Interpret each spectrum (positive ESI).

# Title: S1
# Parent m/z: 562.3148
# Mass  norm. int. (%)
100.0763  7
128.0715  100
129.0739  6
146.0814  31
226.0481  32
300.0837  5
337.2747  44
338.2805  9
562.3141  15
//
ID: Formula candidates: C29H44N3O8+ 0.18; C30H48N3O3S2+ 0.14. Small ions: 146.0814 C6H12NO3+. Elutes at 6.6 min.

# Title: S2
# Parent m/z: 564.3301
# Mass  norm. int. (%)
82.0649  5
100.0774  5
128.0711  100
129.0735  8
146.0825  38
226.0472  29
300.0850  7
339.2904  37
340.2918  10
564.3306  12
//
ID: Ion formula probably C25H52NNaO9P+. This ion alone may not settle the call. Elutes at 7.0 min.

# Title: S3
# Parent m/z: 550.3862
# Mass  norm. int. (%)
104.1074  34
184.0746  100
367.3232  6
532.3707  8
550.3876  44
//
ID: A weak lead: LPC 20:1, C28H56NO7P, [M+H]+. Elutes at 7.8 min.

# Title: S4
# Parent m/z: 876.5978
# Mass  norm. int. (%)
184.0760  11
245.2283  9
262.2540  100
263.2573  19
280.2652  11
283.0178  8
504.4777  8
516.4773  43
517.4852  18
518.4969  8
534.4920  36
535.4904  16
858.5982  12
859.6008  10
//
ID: Fragment formulas: 534.4920 C34H64NO3+, 517.4852 C31H65O5+, 262.2540 C18H32N+. A weak lead: Hex2Cer 34:2;O3, C46H85NO14, [M+H]+. Elutes at 9.4 min.

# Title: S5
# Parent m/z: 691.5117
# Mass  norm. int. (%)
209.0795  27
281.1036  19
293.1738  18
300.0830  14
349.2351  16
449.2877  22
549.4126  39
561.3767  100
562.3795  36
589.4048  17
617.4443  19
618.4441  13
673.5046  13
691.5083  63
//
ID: Precursor loses H2O to 673.5046. Elutes at 11.2 min.

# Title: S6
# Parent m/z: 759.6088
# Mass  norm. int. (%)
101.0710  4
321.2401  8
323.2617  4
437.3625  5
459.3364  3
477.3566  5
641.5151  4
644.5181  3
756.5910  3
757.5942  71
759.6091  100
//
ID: Formula candidates: C42H83N2O9+ 0.12. Elutes at 13.0 min.

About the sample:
Source given for the study: food metagenome
MS platform: maXis
Method: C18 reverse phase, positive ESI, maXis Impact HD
Material: food
Extract: ethanol-water
Study: GFOP - Food - Plate1-26;28
Keywords: Food, Global FoodOmics, GFOP, Beverage
Accession: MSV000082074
